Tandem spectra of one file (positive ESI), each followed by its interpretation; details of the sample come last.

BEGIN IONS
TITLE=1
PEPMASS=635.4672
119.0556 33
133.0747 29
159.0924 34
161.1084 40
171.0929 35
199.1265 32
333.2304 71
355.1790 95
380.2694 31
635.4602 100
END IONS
Unassigned. RT 8.9 min.

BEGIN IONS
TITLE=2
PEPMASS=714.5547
184.0514 75 C12H8O2+•
250.2362 10
262.2374 100 C14H32NO3+
263.2410 21
280.2492 12
357.1947 33 C21H27NO4+•
358.1967 8
516.4742 20
517.4771 9
534.4855 14
END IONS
Probably HexCer 34:2;O3, C40H75NO9, as [M+H]+. Estimated probability 0.75. RT 9.0 min.

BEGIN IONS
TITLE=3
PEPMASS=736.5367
184.0513 75 C12H8O2+•
271.1898 13 C15H27O4+
281.1738 8 C16H25O4+
299.1873 21 C19H25NO2+•
317.1981 11 C19H27NO3+•
361.2644 13
613.5516 11
679.4705 10
733.5159 7
736.5365 100 C40H75NNaO9+ precursor
END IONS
Tentatively the lipid HexCer 34:2;O3 (C40H75NO9, [M+Na]+). Another ion of the same compound would help confirm this. Estimated probability 0.69. RT 9.1 min.

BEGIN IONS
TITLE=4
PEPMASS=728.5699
259.2269 18 C15H31O3+
272.2434 18
276.2541 100 C15H34NO3+
277.2576 24
294.2653 12
313.2607 12
368.3067 14 C26H40O+•
530.4899 28
531.4933 12
548.5010 17
END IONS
Best ion formula, uncertain: C41H78NO9+. This scan alone may not settle the call. Estimated probability 0.71. RT 9.2 min.

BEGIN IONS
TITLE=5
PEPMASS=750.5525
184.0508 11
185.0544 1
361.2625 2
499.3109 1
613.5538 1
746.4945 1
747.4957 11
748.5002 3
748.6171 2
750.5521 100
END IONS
Best ion formula, uncertain: C41H77NNaO9+. Another ion of the same compound would help confirm this. RT 9.2 min.

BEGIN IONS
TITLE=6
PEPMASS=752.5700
179.1564 25
257.2105 87 C15H29O3+
274.2379 49 C15H32NO3+
275.2234 39 C18H29NO+•
280.2489 100
376.3120 36 C28H40+•
394.3228 27 C28H42O+•
554.4913 80 C37H64NO2+
555.4948 31
572.5020 53 C37H66NO3+
END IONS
Best ion formula, uncertain: C43H78NO9+. Another ion of the same compound would help confirm this. Estimated probability 0.71. RT 9.3 min.

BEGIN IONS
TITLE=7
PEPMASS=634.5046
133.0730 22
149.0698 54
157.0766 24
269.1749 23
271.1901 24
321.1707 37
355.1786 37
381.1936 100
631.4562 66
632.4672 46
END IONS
Fragments with one fitting formula: 157.0766 C10H9N2+. RT 9.3 min.

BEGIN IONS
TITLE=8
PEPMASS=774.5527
184.0512 95 C12H8O2+•
185.0542 8
346.2611 3
428.3677 2
612.4981 2
771.5112 3
772.6251 6
774.5532 100 C43H77NNaO9+ precursor
END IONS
Probably HexCer 37:4;O3, C43H77NO9, as [M+Na]+. This scan alone may not settle the call. Estimated probability 0.78. RT 9.4 min.

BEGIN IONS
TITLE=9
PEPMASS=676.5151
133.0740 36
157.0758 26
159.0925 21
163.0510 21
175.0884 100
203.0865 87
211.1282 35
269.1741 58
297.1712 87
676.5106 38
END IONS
Fragments with one fitting formula: 157.0758 C10H9N2+. RT 9.5 min.

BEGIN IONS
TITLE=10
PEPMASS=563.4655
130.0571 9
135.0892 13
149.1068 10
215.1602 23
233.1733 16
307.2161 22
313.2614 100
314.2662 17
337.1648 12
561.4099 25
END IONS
Fragments with one fitting formula: 149.1068 C9H13N2+. Candidate ion formulas, none certain: C30H63N2O7+ 0.34. RT 9.6 min.

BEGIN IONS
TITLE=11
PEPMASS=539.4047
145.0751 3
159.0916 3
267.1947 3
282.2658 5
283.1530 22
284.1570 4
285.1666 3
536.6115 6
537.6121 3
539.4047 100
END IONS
No annotation. RT 9.7 min.

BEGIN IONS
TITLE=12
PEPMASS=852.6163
85.0663 8
127.1204 8
184.0518 80
428.3072 9
665.5896 12
667.6028 100 C45H79O3+
668.6075 62
669.6115 15
850.6729 9
850.7197 9
END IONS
Best ion formula, uncertain: C48H87NO9P+. Estimated probability 0.52. RT 9.7 min.

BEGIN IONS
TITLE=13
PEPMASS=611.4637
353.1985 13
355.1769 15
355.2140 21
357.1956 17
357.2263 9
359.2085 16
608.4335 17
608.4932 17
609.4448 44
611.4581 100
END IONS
Unassigned. RT 9.7 min.

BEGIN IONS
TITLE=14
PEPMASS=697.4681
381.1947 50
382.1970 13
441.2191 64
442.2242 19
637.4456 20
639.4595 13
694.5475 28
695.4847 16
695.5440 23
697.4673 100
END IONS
Best ion formula, uncertain: C40H66NaO8+. This scan alone may not settle the call. Much of the strong signal is not assigned to this ion. RT 9.8 min.

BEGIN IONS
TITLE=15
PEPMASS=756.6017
276.2543 100 C15H34NO3+
277.2568 24
294.2651 14
300.2767 15
396.3390 14 C28H44O+•
558.5231 28 C37H68NO2+
576.5338 15 C37H70NO3+
753.5535 26
754.5559 14
754.6218 19
END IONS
Best ion formula, uncertain: C43H82NO9+. This scan alone may not settle the call. Estimated probability 0.73. RT 9.9 min.

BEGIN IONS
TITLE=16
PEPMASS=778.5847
184.0515 31 C12H8O2+•
353.2951 8
381.1911 6 C20H29O7+
601.5204 7 C39H69O4+
639.5352 17 C42H71O4+
640.5315 7 C41H70NO4+
775.5017 14
776.4986 11
776.6062 7
778.5840 100 C43H81NNaO9+ precursor
END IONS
Best ion formula, uncertain: C43H81NNaO9+. Another ion of the same compound would help confirm this. Estimated probability 0.65. RT 9.9 min.

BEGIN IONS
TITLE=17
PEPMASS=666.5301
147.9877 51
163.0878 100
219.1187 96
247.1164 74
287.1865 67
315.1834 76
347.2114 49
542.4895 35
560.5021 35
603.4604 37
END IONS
Best ion formula, uncertain: C39H72NO7+. Another ion of the same compound would help confirm this. RT 9.9 min.

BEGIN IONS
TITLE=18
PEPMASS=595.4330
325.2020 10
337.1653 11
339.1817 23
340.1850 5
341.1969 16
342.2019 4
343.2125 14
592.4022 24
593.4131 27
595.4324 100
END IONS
No confident match or formula. RT 10.0 min.

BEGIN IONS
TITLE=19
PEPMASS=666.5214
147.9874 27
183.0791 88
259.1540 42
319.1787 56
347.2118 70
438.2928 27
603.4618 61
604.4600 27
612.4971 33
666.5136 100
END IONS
Not annotated. RT 10.1 min.

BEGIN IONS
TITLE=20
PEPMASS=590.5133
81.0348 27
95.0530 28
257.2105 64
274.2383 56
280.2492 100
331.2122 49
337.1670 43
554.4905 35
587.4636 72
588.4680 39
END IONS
Losses from the precursor: 2 H2O to 554.4905. RT 10.1 min.

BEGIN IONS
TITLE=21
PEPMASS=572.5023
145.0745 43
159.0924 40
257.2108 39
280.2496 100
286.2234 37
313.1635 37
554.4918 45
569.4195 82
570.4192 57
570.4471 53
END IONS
Losses from the precursor: H2O to 554.4918. RT 10.1 min.

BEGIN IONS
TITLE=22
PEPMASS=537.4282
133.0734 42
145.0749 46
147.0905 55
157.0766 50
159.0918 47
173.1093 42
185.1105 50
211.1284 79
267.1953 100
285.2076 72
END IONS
Fragments with one fitting formula: 157.0766 C10H9N2+. RT 10.1 min.

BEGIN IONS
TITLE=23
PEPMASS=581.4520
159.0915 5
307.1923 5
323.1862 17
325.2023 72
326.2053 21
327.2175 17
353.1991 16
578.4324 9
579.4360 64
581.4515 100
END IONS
Unassigned. RT 10.2 min.

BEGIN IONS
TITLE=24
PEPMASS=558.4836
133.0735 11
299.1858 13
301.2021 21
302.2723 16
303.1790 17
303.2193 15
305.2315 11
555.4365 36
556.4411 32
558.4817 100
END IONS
Not annotated. RT 10.3 min.

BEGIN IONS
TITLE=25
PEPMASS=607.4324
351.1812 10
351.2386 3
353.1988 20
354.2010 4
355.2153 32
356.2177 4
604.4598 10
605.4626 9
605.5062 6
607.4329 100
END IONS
Unknown. RT 10.3 min.

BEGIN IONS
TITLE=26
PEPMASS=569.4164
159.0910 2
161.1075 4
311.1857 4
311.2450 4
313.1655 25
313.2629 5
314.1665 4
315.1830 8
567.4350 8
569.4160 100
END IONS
Fragments with one fitting formula: 161.1075 C10H13N2+. RT 10.3 min.

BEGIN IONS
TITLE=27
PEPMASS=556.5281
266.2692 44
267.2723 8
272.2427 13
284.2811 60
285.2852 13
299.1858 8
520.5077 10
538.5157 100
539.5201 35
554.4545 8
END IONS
Losses from the precursor: H2O to 538.5157. RT 10.5 min.

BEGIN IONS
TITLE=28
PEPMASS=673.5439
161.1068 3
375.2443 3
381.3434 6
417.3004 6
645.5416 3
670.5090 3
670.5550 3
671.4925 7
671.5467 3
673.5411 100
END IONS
Best ion formula, uncertain: C42H73O6+. This scan alone may not settle the call. RT 10.5 min.

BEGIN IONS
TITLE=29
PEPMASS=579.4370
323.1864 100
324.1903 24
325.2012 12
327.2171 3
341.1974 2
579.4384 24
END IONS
Candidate ion formulas, none certain: C33H59N2O6+ 0.25. RT 10.7 min.

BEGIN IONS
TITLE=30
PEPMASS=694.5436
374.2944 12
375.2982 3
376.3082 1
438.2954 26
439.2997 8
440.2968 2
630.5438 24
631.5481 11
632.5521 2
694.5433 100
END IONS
Reads as inorganic or metal-containing ion. This scan alone may not settle the call. Estimated probability 0.78. RT 10.7 min.

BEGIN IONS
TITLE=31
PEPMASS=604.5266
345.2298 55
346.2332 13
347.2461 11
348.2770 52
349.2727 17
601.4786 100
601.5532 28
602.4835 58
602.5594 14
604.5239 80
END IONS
Best ion formula, uncertain: C36H71NNaO4+. Another ion of the same compound would help confirm this. Much of the strong signal is not assigned to this ion. RT 10.8 min.

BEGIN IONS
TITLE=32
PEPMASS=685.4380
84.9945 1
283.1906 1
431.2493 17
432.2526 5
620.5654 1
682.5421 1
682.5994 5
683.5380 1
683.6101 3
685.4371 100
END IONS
[M+Na]+ of C42H63O4P; a weak lead is Tris(2,4-di-tert-butylphenyl)phosphate, CC(C)(C)c1ccc(OP(=O)(Oc2ccc(C(C)(C)C)cc2C(C)(C)C)Oc2ccc(C(C)(C)C)cc2C(C)(C)C)c(C(C)(C)C)c1 or something close to it. Another ion of the same compound would help confirm this. Estimated probability 0.67. RT 11.1 min.

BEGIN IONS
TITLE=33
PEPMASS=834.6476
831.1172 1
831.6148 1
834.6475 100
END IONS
Best ion formula, uncertain: C47H89NNaO9+. Another ion of the same compound would help confirm this. RT 11.2 min.

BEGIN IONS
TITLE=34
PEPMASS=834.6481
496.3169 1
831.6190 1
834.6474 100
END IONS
Best ion formula, uncertain: C47H89NNaO9+. Another ion of the same compound would help confirm this. RT 11.2 min.

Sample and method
Organism or sample type: Sarcophyton glaucum
Mass spectrometer: maXis
Latitude and longitude as deposited: 7.27 N, 134.53 E
Extract: dichloromethane-methanol (1:1)
Method: C18 reverse phase, ESI positive, maXis
Material: soft coral crude extract
Strain: S. glaucum clade F
Setting: Short Drop-Off
Project: Sarcophyton coral samples from Palau
